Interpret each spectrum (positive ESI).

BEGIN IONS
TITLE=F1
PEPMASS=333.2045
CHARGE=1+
95.086 22 C7H11+
133.064 55 C9H9O+
137.059 58 C8H9O2+
167.070 57 C9H11O3+
211.076 28
225.091 25
237.091 37
269.154 35 C18H21O2+
269.188 42
279.137 100
280.141 32
287.165 27 C18H23O3+
315.122 30
315.194 51 C20H27O3+
END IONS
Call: Likely formula C20H28O4 ([M+H]+, ion C20H29O4+). It comes off at 490 s.

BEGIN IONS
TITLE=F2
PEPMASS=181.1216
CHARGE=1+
55.055 22 C4H7+
57.071 34 C4H9+
89.060 100
93.070 24 C7H9+
105.034 24
107.070 43
107.085 51 C8H11+
121.101 61 C9H13+
123.044 24 C7H7O2+
135.080 40 C9H11O+
153.091 41 C9H13O2+
163.111 27 C11H15O+
163.132 27
181.121 50 precursor
END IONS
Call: Likely formula C11H16O2 ([M+H]+, ion C11H17O2+). It comes off at 488 s.
Candidates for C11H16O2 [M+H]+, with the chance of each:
- Dihydroactinidiolide, CC1(C)CCCC2(C)OC(=O)C=C12, p=0.05
- CC1=C(C)C2(C)CC(=O)OC2(C)C1, p=0.05
- other, p=0.90

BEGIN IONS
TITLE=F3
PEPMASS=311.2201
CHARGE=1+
101.060 35 C5H9O2+
105.070 29 C8H9+
107.086 52 C8H11+
109.101 25 C8H13+
123.080 23 C8H11O+
125.096 46 C8H13O+
127.111 43 C8H15O+
147.117 23 C11H15+
175.147 42 C13H19+
189.127 28
193.159 42 C13H21O+
211.075 100
251.106 27
253.084 21
END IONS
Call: Composition C18H31O4+; not identified further. A better scan would help confirm this. It comes off at 490 s.

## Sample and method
Organisms in the study include: Bacteria, Fungi
Instrument: Q Exactive Plus
Preparation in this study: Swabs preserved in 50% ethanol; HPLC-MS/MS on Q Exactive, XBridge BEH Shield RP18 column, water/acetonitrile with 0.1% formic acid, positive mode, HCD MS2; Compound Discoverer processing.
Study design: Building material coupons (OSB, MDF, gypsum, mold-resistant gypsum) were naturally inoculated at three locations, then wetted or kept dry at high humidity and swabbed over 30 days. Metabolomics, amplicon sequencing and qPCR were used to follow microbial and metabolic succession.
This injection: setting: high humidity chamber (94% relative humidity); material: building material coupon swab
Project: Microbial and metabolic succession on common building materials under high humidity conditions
Keywords: metabolomics, built environment
Accession: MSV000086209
